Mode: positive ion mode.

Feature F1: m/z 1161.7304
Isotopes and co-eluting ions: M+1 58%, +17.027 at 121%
55.055 5 "C4H7+"
67.054 28 "C5H7+"
69.070 16 "C5H9+"
79.054 9 "C6H7+"
81.070 47 "C6H9+"
83.085 18 "C6H11+"
93.070 11 "C7H9+"
95.085 42 "C7H11+"
97.101 14 "C7H13+"
105.070 5 "C8H9+"
107.085 12 "C8H11+"
109.101 21 "C8H13+"
111.080 4 "C7H11O+"
111.117 6 "C8H15+"
121.101 21 "C9H13+"
123.117 23 "C9H15+"
133.101 7 "C10H13+"
135.117 17 "C10H15+"
137.132 10 "C10H17+"
147.116 7 "C11H15+"
149.132 6 "C11H17+"
161.132 6 "C12H17+"
163.148 6 "C12H19+"
175.147 6 "C13H19+"
219.210 4 "C16H27+"
237.221 12 "C16H29O+"
245.226 4 "C18H29+"
263.236 15 "C18H31O+"
311.257 18 "C19H35O3+"
337.273 24 "C21H37O3+"
573.487 100
574.491 5
599.502 43
Call: Tentative composition C61H111O16P2+. Confidence 0.54. Observed at 19.4 min. Energy setting: 27.5.
Possible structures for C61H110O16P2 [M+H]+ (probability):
- CCCCCC=CCC=CCCCCCCCC(=O)OCC(COP(=O)(O)OCC(O)COP(=O)(O)OCC(O)COC(=O)CCCCCCCC=CCCCCCC)OC(=O)CCCCCCCC=CCC=CCCCCC (0.06)
- CCCCCC=CCC=CCCCCCCCC(=O)OCC(O)COP(=O)(O)OCC(O)COP(=O)(O)OCC(COC(=O)CCCCCCCC=CCC=CCCCCC)OC(=O)CCCCCCCC=CCCCCCC (0.06)
- CCCCCC=CCC=CCCCCCCCC(=O)OCC(O)COP(=O)(O)OCC(O)COP(=O)(O)OCC(COC(=O)CCCCCCCC=CCCCCCC)OC(=O)CCCCCCCC=CCC=CCCCCC (0.04)
- not listed (0.84)

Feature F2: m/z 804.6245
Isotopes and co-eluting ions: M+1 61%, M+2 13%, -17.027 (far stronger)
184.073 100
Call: Tentatively the lipid PC O-40:5 (C48H88NO7P, [M+H-H2O]+). Another ion of the same compound would help confirm this. Confidence 0.58. Observed at 19.4 min. Energy setting: 27.5.

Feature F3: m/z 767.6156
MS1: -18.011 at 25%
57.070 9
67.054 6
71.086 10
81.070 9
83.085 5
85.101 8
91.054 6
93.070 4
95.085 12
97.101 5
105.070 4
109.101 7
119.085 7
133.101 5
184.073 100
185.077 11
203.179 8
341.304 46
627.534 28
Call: By mass alone: 133.101 C10H13+, 119.085 C9H11+, 109.101 C8H13+, 97.101 C7H13+, 95.085 C7H11+, 91.054 C7H7+, 85.101 C6H13+, 81.070 C6H9+, 71.086 C5H11+, 67.054 C5H7+, 57.070 C4H9+. Observed at 19.4 min. Energy setting: 27.5.

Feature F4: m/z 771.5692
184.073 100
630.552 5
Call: The ion is C43H81NO8P+. Class: Glycerophospholipids. The selected precursor is its M+1 isotope peak. Confidence 0.91. The spectrum may be mixed. Observed at 19.4 min. Energy setting: 27.5.

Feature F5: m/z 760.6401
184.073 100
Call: [M+H]+ of SM 38:1;O2, C43H87N2O6P. The selected precursor is its M+1 isotope peak. Confidence 0.93. The spectrum may be mixed. Observed at 19.4 min. Energy setting: 27.5.

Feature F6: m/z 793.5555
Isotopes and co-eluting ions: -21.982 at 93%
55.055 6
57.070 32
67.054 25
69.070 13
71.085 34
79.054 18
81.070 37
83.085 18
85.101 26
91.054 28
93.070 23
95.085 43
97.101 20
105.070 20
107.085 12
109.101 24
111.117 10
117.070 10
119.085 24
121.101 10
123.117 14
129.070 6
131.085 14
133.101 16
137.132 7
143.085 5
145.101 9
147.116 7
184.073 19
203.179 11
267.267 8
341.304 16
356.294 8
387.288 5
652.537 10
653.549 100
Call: Tentative composition C45H79NO8P+. Class: Glycerophospholipids. The selected precursor is its M+1 isotope peak. Confidence 0.83. Observed at 19.5 min. Energy setting: 27.5.

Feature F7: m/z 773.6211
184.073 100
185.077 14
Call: Likely the lipid PC O-36:2 (C44H86NO7P, [M+H]+). The selected precursor is its M+1 isotope peak. Confidence 0.90. Observed at 19.5 min. Energy setting: 27.5.

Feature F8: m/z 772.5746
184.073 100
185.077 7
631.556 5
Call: Tentative composition C43H81NO8P+. Class: Glycerophospholipids. The selected precursor is its M+2 isotope peak. Confidence 0.85. The spectrum may be mixed. Observed at 19.5 min. Energy setting: 27.5.

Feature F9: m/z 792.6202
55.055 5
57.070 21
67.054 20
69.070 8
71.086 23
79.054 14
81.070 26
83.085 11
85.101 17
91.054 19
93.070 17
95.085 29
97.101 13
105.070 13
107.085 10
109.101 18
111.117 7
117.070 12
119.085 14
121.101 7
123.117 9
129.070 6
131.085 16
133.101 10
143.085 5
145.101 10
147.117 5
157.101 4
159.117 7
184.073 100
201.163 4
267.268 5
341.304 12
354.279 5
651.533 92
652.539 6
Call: By mass alone: 159.117 C12H15+, 145.101 C11H13+, 143.085 C11H11+, 133.101 C10H13+, 131.085 C10H11+, 129.070 C10H9+, 123.117 C9H15+, 121.101 C9H13+, 119.085 C9H11+, 117.070 C9H9+, 111.117 C8H15+, 109.101 C8H13+, 107.085 C8H11+, 105.070 C8H9+, 97.101 C7H13+, 95.085 C7H11+, 93.070 C7H9+, 91.054 C7H7+, 85.101 C6H13+, 83.085 C6H11+, 81.070 C6H9+, 79.054 C6H7+, 71.086 C5H11+, 69.070 C5H9+, 67.054 C5H7+, 57.070 C4H9+. Possible markers: 91.054 (benzyl or tropylium). The spectrum may be mixed. Observed at 19.5 min. Energy setting: 27.5.

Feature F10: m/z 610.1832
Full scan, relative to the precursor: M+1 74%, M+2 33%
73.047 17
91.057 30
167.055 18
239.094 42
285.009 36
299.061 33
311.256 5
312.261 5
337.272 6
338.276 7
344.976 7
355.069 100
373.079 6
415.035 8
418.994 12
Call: Likely siloxane background ion. Confidence 0.95. Observed at 19.5 min. Energy setting: 27.5.

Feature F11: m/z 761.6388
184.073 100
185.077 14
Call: [M+H]+ of SM 38:1;O2, C43H87N2O6P. The selected precursor is its M+2 isotope peak. Confidence 0.91. The spectrum may be mixed. Observed at 19.5 min. Energy setting: 27.5.

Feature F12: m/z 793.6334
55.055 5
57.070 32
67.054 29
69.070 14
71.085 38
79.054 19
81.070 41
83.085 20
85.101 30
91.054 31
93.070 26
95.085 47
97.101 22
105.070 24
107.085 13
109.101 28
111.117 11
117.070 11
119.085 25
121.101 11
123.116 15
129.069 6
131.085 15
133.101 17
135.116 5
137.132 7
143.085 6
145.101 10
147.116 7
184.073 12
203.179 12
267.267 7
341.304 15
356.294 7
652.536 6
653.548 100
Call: By mass alone: 147.116 C11H15+, 145.101 C11H13+, 143.085 C11H11+, 137.132 C10H17+, 135.116 C10H15+, 133.101 C10H13+, 131.085 C10H11+, 129.069 C10H9+, 123.116 C9H15+, 121.101 C9H13+, 119.085 C9H11+, 117.070 C9H9+, 111.117 C8H15+, 109.101 C8H13+, 107.085 C8H11+, 105.070 C8H9+, 97.101 C7H13+, 95.085 C7H11+, 93.070 C7H9+, 91.054 C7H7+, 85.101 C6H13+, 83.085 C6H11+, 81.070 C6H9+, 79.054 C6H7+, 71.085 C5H11+, 69.070 C5H9+, 67.054 C5H7+, 57.070 C4H9+, 55.055 C4H7+. Possible markers: 91.054 (benzyl or tropylium). The spectrum may be mixed. Observed at 19.5 min. Energy setting: 27.5.

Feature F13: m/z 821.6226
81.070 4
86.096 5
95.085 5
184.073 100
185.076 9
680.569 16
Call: Likely the lipid PC O-40:6 (C48H86NO7P, [M+H]+). The selected precursor is its M+1 isotope peak. Confidence 0.79. The spectrum may be mixed. Observed at 19.5 min. Energy setting: 27.5.

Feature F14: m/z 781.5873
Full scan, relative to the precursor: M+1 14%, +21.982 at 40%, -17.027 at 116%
55.055 20 "C4H7+"
57.034 41 "C3H5O+"
57.070 100 "C4H9+"
58.037 7
58.073 15
67.054 18 "C5H7+"
69.070 62 "C5H9+"
70.073 6
71.086 95 "C5H11+"
72.089 23
79.054 7 "C6H7+"
81.070 24 "C6H9+"
83.085 76 "C6H11+"
84.089 8
85.101 69 "C6H13+"
86.104 19
91.054 8 "C7H7+"
93.070 10 "C7H9+"
95.085 32 "C7H11+"
97.101 75 "C7H13+"
98.104 15
99.117 14 "C7H15+"
109.101 20 "C8H13+"
111.117 41 "C8H15+"
121.101 10 "C9H13+"
123.117 10 "C9H15+"
125.132 12 "C9H17+"
133.101 8 "C10H13+"
135.116 6 "C10H15+"
184.073 70
264.268 15 "C18H34N+"
265.271 7
355.320 14 "C22H43O3+"
598.551 6
640.571 38
641.550 9 "C42H73O4+"
Call: Tentative composition C44H82N2O7P+. Another ion of the same compound would help confirm this. Confidence 0.65. Observed at 19.5 min. Energy setting: 27.5.

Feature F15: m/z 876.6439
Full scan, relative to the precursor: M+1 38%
86.096 5 "C5H12N+"
184.073 100
Call: C51H91NO8P+; most likely C51H90NO8P as [M+H]+. No structure assigned. Class: Glycerophospholipids. Confidence 0.88. Observed at 19.5 min. Energy setting: 27.5.

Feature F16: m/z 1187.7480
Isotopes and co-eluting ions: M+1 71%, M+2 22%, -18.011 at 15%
55.055 6 "C4H7+"
67.054 34 "C5H7+"
69.070 14 "C5H9+"
79.054 9 "C6H7+"
81.070 52 "C6H9+"
83.085 13 "C6H11+"
91.054 5 "C7H7+"
93.070 14 "C7H9+"
95.085 48 "C7H11+"
97.101 10 "C7H13+"
105.070 4 "C8H9+"
107.085 12 "C8H11+"
109.101 27 "C8H13+"
119.085 6 "C9H11+"
121.101 14 "C9H13+"
123.117 20 "C9H15+"
133.101 11 "C10H13+"
135.117 10 "C10H15+"
137.132 11 "C10H17+"
147.117 6 "C11H15+"
149.132 8 "C11H17+"
161.132 9 "C12H17+"
163.148 7 "C12H19+"
175.148 8 "C13H19+"
245.226 6 "C18H29+"
263.236 19 "C18H31O+"
337.273 77 "C21H37O3+"
599.502 100
600.503 8
Call: Tentative composition C63H113O16P2+. Confidence 0.80. Observed at 19.5 min. Energy setting: 27.5.

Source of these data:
Mass spectrometer: Thermo Q Exactive Orbitrap
Run type: pooled QC
Method: positive mode
Sample metadata: treatment: Control Diet; sample source: Heart; chromatography: Reversed phase; Imtakt Cadenza CD-C18 (150 x 2.1mm, 3um); genotype: WT
Title: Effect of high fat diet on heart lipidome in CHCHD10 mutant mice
